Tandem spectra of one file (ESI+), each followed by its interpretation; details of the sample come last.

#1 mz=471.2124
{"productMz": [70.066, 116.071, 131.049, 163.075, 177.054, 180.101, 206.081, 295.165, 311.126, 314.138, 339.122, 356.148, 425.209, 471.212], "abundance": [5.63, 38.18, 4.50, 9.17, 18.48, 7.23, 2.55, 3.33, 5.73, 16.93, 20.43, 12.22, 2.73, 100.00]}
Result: Tentative formulas, best first: C25H31N2O7+ (score 0.58, explains 83%). The first would be C25H30N2O7 as [M+H]+. Under C25H31N2O7+: assigned ions: 356.148 C20H22NO5+, 339.122 C20H19O5+, 314.138 C18H20NO4+, 311.126 C19H19O4+, 295.165 C15H23N2O4+, 206.081 C11H12NO3+, 180.101 C10H14NO2+, 177.054 C10H9O3+, 163.075 C10H11O2+, 131.049 C9H7O+, 116.071 C5H10NO2+, 70.066 C4H8N+. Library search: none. tR 6.9 min.

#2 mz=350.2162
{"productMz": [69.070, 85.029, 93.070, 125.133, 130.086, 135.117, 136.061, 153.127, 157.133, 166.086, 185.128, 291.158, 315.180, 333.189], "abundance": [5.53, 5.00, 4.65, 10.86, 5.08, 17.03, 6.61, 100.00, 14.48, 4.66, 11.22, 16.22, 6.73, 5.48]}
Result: Tentative formulas, best first: C16H32NO7+ (score 0.79, explains 69%). Under C16H32NO7+: fragments: 333.189 C16H29O7+, 315.180 C16H27O6+, 166.086 C9H12NO2+, 153.127 C10H17O+, 135.117 C10H15+, 125.133 C9H17+, 93.070 C7H9+, 85.029 C4H5O2+, 69.070 C5H9+. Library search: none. tR 7.0 min.

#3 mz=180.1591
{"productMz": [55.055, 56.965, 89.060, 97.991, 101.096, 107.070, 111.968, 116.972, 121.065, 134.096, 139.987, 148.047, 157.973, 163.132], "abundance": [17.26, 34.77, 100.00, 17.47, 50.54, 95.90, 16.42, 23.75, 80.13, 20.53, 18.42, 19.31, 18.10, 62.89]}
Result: Ion formula probably C8H22NO3+. tR 7.7 min.
Peak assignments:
- 55.055 = C4H7+
- 89.060 = C4H9O2+ loss of C4H13NO
- 101.096 = C6H13O+ loss of C2H9NO2
- 107.070 = C4H11O3+ loss of C4H11N
- 163.132 = C8H19O3+ loss of NH3

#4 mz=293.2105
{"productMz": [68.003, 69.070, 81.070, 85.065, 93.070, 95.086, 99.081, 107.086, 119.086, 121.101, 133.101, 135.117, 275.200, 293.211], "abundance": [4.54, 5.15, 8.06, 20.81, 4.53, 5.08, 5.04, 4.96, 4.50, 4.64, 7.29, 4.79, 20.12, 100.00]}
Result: Neutral losses: H2O to 275.200. Fragments with one fitting formula: 135.117 C10H15+, 133.101 C10H13+, 121.101 C9H13+, 119.086 C9H11+, 107.086 C8H11+, 99.081 C6H11O+, 95.086 C7H11+, 93.070 C7H9+, 85.065 C5H9O+, 69.070 C5H9+. Formula: undetermined. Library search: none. tR 7.7 min.

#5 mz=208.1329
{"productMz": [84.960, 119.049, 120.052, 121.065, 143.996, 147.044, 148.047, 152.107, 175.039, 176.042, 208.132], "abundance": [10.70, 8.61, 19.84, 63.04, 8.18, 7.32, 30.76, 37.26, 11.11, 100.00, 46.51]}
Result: Ion formula probably C12H18NO2+. tR 7.8 min.

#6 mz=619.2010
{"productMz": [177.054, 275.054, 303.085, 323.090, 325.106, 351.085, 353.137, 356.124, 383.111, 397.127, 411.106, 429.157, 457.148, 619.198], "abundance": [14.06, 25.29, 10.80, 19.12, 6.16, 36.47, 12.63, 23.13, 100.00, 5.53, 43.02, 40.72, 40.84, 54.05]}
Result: Ion formula probably C30H35O14+. tR 7.8 min.
Peak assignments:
- 177.054 = C10H9O3+
- 303.085 = C16H15O6+
- 323.090 = C19H15O5+
- 325.106 = C19H17O5+
- 351.085 = C20H15O6+
- 353.137 = C21H21O5+
- 356.124 = C20H20O6+•
- 383.111 = C21H19O7+
- 397.127 = C22H21O7+
- 411.106 = C22H19O8+
- 457.148 = C24H25O9+
- 619.198 = C30H35O14+ (precursor)

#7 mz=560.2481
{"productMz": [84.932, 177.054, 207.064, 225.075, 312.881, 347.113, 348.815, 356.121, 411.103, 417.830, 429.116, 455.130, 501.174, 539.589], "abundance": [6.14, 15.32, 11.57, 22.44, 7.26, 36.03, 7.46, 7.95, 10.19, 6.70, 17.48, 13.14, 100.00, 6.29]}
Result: Neutral losses: C3H9N to 501.174. Tentative formulas, best first: C29H38NO10+ (score 0.63, explains 59%). Under C29H38NO10+: fragment formulas: 501.174 C26H29O10+, 429.116 C22H21O9+, 347.113 C18H19O7+, 225.075 C11H13O5+, 207.064 C11H11O4+, 177.054 C10H9O3+. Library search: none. tR 7.9 min.

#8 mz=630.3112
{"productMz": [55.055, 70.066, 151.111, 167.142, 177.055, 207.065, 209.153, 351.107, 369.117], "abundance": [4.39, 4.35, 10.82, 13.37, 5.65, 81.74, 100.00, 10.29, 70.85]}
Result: Ion formula probably C30H48NO13+. tR 7.9 min.
Peak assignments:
- 55.055 = C4H7+
- 151.111 = C10H15O+
- 167.142 = C11H19O+
- 177.055 = C10H9O3+
- 207.065 = C11H11O4+
- 209.153 = C13H21O2+
- 351.107 = C17H19O8+
- 369.117 = C17H21O9+

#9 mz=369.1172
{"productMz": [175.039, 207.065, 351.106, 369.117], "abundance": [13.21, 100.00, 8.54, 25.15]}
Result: [M+H-H2O]+ of C17H22O10; a weak lead is Sinapoylhexoside, COc1cc(C=CC(=O)OC2OC(CO)C(O)C(O)C2O)cc(OC)c1O or something close to it. Class: Cinnamic acids and derivatives. tR 8.1 min.
Peak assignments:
- 175.039 = C10H7O3+
- 207.065 = C11H11O4+
- 351.106 = C17H19O8+ loss of H2O
- 369.117 = C17H21O9+ (precursor)
Candidates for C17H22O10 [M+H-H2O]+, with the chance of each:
- Sinapoylhexoside, COc1cc(C=CC(=O)OC2OC(CO)C(O)C(O)C2O)cc(OC)c1O, p=0.20
- COc1cc(C=CC(=O)OC(C=O)C(O)C(O)C(O)CO)cc(OC)c1O, p=0.07
- COc1cc(C=CC(=O)OC2C(O)OC(CO)C(O)C2O)cc(OC)c1O (in silico), p=0.03
- other, p=0.70

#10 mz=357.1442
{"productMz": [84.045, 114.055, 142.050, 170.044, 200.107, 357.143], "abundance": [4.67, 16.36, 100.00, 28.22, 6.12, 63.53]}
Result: Tentative formulas, best first: C19H21N2O5+ (score 0.85, explains 93%). The first would be C19H20N2O5 as [M+H]+. Under C19H21N2O5+: peaks explained: 200.107 C13H14NO+, 170.044 C7H8NO4+, 142.050 C6H8NO3+, 114.055 C5H8NO2+, 84.045 C4H6NO+. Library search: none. tR 8.3 min.

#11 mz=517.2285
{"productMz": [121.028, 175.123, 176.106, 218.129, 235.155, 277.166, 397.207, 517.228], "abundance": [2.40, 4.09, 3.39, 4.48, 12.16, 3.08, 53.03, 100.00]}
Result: Ion formula probably C25H33N4O8+. tR 8.3 min.
Peak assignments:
- 121.028 = C7H5O2+
- 175.123 = C11H15N2+
- 176.106 = C11H14NO+
- 218.129 = C12H16N3O+
- 277.166 = C14H21N4O2+
- 397.207 = C18H29N4O6+
- 517.228 = C25H33N4O8+ (precursor)

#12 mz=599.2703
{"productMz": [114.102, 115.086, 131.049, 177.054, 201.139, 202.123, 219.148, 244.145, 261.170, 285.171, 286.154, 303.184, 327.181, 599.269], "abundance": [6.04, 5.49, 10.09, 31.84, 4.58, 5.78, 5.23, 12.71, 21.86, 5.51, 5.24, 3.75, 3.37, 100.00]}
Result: Fragments with one fitting formula: 115.086 C5H11N2O+, 114.102 C5H12N3+. Tentative formulas, best first: C30H39N4O9+ (score 0.12, explains 92%). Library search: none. tR 8.5 min.

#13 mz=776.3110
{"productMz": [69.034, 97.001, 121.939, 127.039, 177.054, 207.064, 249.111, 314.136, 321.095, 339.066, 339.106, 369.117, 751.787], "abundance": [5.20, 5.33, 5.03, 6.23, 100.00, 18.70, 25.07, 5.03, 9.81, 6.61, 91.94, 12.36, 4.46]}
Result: C38H50NO16+; most likely C38H46O16 as [M+NH4]+. No structure assigned. tR 8.5 min.
Peak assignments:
- 69.034 = C4H5O+
- 127.039 = C6H7O3+
- 177.054 = C10H9O3+
- 207.064 = C11H11O4+
- 249.111 = C14H17O4+
- 339.106 = C16H19O8+
- 369.117 = C17H21O9+
Candidates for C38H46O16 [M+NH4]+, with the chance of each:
- COc1cc(C=CC(=O)OCC2OC(OCC3C(Cc4cc(OC)c(O)c(OC)c4)COC3c3cc(OC)c(O)c(OC)c3)C(O)C(O)C2O)ccc1O, p=0.10
- Rhusemialin B, COc1cc(C=CC(=O)OCC2OC(Oc3c(OC)cc4c(c3OC)C(c3cc(OC)c(O)c(OC)c3)C(CO)C(CO)C4)C(O)C(O)C2O)ccc1O, p=0.04
- other, p=0.86

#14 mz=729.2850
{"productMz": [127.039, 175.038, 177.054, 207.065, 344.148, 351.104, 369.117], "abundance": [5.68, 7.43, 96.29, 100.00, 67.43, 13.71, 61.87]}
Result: C36H45N2O14+; most likely C36H41NO14 as [M+NH4]+. No structure assigned. tR 8.6 min.
Peak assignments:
- 127.039 = C6H7O3+
- 175.038 = C10H7O3+
- 177.054 = C10H9O3+
- 207.065 = C11H11O4+
- 344.148 = C19H22NO5+
- 369.117 = C17H21O9+
Candidates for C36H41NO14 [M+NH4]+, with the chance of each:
- C=CC1C(OC2OC(CO)C(O)C(O)C2OC(=O)C=Cc2cc(OC)c(O)c(OC)c2)OC=C2C(=O)N3CCc4cc(O)c(OC)cc4C3CC21, p=0.22
- C=CC1C(OC2OC(CO)C(O)C(O)C2OC(=O)C=Cc2cc(OC)c(O)c(OC)c2)OC=C2C(=O)N3CCc4cc(OC)c(O)cc4C3CC21, p=0.06
- other, p=0.72

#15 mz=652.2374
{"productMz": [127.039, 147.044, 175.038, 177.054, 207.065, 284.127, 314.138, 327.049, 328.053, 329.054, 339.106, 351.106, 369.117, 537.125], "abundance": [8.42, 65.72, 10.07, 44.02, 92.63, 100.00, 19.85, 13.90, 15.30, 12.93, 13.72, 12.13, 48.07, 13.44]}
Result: Fragments with one fitting formula: 127.039 C6H7O3+. Formula: undetermined. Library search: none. tR 8.7 min.

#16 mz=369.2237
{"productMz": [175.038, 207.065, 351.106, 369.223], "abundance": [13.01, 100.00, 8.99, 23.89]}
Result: The ion is C18H34NaO6+. Another ion of the same compound would help confirm this. Some main peaks are unassigned, so the spectrum may be mixed. tR 8.8 min.

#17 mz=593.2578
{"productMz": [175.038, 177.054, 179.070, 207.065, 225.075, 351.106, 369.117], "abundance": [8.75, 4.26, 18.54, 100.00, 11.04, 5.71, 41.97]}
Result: Ion formula probably C30H41O12+. tR 8.8 min.
Peak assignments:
- 175.038 = C10H7O3+
- 177.054 = C10H9O3+
- 179.070 = C10H11O3+
- 207.065 = C11H11O4+
- 225.075 = C11H13O5+
- 369.117 = C17H21O9+

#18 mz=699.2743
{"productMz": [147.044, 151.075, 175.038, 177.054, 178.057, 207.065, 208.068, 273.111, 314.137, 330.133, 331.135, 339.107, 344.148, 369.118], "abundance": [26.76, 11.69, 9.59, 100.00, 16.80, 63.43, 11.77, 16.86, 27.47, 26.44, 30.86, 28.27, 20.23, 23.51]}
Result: C35H43N2O13+; most likely C35H39NO13 as [M+NH4]+. No structure assigned. tR 8.8 min.
Peak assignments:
- 147.044 = C9H7O2+
- 151.075 = C9H11O2+
- 175.038 = C10H7O3+
- 177.054 = C10H9O3+
- 207.065 = C11H11O4+
- 273.111 = C16H17O4+
- 314.137 = C18H20NO4+
- 330.133 = C18H20NO5+
- 339.107 = C16H19O8+
- 344.148 = C19H22NO5+
- 369.118 = C17H21O9+
Candidates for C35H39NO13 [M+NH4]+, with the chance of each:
- C=CC1C(OC2OC(CO)C(O)C(O)C2OC(=O)C=Cc2ccc(O)c(OC)c2)OC=C2C(=O)N3CCc4cc(OC)c(O)cc4C3CC21, p=0.22
- C=CC1C(OC2OC(CO)C(O)C(O)C2OC(=O)C=Cc2ccc(O)c(OC)c2)OC=C2C(=O)N3CCc4cc(O)c(OC)cc4C3CC21, p=0.08
- other, p=0.70

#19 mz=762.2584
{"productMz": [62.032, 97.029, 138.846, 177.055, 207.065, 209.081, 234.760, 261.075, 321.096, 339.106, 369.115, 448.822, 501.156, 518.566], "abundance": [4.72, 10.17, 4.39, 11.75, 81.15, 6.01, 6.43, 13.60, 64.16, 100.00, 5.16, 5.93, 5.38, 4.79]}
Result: C36H44NO17+; most likely C36H40O17 as [M+NH4]+. No structure assigned. tR 8.9 min.
Peak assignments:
- 97.029 = C5H5O2+
- 177.055 = C10H9O3+
- 207.065 = C11H11O4+
- 209.081 = C11H13O4+
- 261.075 = C14H13O5+
- 321.096 = C16H17O7+
- 339.106 = C16H19O8+

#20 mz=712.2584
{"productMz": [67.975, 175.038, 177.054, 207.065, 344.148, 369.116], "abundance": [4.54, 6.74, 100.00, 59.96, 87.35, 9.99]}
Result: Ion formula probably C36H42NO14+. tR 9.0 min.
Peak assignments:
- 175.038 = C10H7O3+
- 177.054 = C10H9O3+
- 207.065 = C11H11O4+
- 344.148 = C19H22NO5+
- 369.116 = C17H21O9+

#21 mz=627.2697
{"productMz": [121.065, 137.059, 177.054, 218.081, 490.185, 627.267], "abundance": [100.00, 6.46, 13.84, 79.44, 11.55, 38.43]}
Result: Fragments with one fitting formula: 121.065 C8H9O+. Tentative formulas, best first: C36H39N2O8+ (score 0.18, explains 91%). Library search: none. tR 9.1 min.

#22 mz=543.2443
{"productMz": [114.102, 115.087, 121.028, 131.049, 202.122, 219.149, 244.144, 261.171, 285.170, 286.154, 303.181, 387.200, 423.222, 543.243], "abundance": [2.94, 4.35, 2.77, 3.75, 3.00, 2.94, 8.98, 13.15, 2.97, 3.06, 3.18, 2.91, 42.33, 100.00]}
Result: Fragments with one fitting formula: 115.087 C5H11N2O+, 114.102 C5H12N3+. Tentative formulas, best first: C27H35N4O8+ (score 0.10, explains 100%). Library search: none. tR 9.1 min.

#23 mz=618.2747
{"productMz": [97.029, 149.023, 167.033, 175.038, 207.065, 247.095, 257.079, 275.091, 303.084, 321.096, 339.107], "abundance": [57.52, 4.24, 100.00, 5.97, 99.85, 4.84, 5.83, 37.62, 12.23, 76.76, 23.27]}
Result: Ion formula probably C28H44NO14+. tR 9.2 min.
Peak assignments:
- 97.029 = C5H5O2+
- 149.023 = C8H5O3+
- 167.033 = C8H7O4+
- 175.038 = C10H7O3+
- 207.065 = C11H11O4+
- 247.095 = C14H15O4+
- 275.091 = C15H15O5+
- 321.096 = C16H17O7+
- 339.107 = C16H19O8+

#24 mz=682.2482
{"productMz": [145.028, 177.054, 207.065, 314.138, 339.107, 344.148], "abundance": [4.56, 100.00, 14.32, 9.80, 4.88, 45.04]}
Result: Ion formula probably C35H40NO13+. tR 9.2 min.
Peak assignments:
- 145.028 = C9H5O2+
- 177.054 = C10H9O3+
- 207.065 = C11H11O4+
- 314.138 = C18H20NO4+
- 339.107 = C16H19O8+
- 344.148 = C19H22NO5+

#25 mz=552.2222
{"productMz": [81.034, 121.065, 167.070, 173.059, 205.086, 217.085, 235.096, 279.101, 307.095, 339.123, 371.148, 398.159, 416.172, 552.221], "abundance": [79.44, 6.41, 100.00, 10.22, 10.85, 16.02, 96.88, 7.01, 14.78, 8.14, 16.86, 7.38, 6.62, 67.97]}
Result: Ion formula probably C30H34NO9+. tR 9.3 min.
Peak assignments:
- 81.034 = C5H5O+
- 121.065 = C8H9O+
- 167.070 = C9H11O3+
- 173.059 = C11H9O2+
- 205.086 = C12H13O3+
- 217.085 = C13H13O3+
- 235.096 = C13H15O4+
- 279.101 = C18H15O3+
- 339.123 = C20H19O5+
- 371.148 = C21H23O6+
- 398.159 = C22H24NO6+
- 552.221 = C30H34NO9+ (precursor)

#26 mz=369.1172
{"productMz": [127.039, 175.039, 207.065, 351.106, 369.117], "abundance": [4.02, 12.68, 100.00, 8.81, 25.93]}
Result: [M+H-H2O]+ of C17H22O10; a weak lead is Sinapoylhexoside, COc1cc(C=CC(=O)OC2OC(CO)C(O)C(O)C2O)cc(OC)c1O or something close to it. Class: Cinnamic acids and derivatives. tR 9.4 min.
Peak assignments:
- 127.039 = C6H7O3+
- 175.039 = C10H7O3+
- 207.065 = C11H11O4+
- 351.106 = C17H19O8+ loss of H2O
- 369.117 = C17H21O9+ (precursor)
Candidates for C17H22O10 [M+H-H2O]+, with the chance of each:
- Sinapoylhexoside, COc1cc(C=CC(=O)OC2OC(CO)C(O)C(O)C2O)cc(OC)c1O, p=0.20
- COc1cc(C=CC(=O)OC(C=O)C(O)C(O)C(O)CO)cc(OC)c1O, p=0.07
- COc1cc(C=CC(=O)OC2C(O)OC(CO)C(O)C2O)cc(OC)c1O (in silico), p=0.03
- other, p=0.70

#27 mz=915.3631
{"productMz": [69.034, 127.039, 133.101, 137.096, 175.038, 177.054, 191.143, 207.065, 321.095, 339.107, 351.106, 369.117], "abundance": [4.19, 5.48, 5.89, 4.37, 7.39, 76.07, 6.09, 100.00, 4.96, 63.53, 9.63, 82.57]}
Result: Fragments with one fitting formula: 133.101 C10H13+, 127.039 C6H7O3+. Formula: undetermined. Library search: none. tR 9.8 min.

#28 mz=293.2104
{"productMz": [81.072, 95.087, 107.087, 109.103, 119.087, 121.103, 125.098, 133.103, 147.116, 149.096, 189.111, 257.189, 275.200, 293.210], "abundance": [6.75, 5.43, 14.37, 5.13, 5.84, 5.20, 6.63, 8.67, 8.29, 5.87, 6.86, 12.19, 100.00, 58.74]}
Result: The ion is C18H29O3+. This scan alone may not settle the call. tR 9.8 min.
Peak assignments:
- 147.116 = C11H15+
- 149.096 = C10H13O+
- 257.189 = C18H25O+ loss of 2 H2O
- 275.200 = C18H27O2+ loss of H2O
- 293.210 = C18H29O3+ (precursor)

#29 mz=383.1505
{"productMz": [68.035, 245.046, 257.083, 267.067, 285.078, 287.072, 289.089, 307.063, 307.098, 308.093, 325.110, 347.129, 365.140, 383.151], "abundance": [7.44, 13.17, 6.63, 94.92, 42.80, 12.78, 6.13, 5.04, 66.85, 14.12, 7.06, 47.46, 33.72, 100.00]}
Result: Neutral losses: H2O to 365.140, 2 H2O to 347.129. Tentative formulas, best first: C23H19N4O2+ (score 0.09, explains 85%). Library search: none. tR 10.0 min.

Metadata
Source: Solanum cladotrichum
Mass spectrometer: Q Exactive Plus
Study design: Herbarium leaf specimens from 15 Solanum species were profiled by untargeted LC-MS/MS. The design is a survey of species chemistry, with no treatment groups.
Preparation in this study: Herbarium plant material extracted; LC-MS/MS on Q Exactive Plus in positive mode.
Material: herbarium plant specimen
Method: positive mode, Q Exactive Plus
Data set: RFA Herbarium Solanum samples 2018
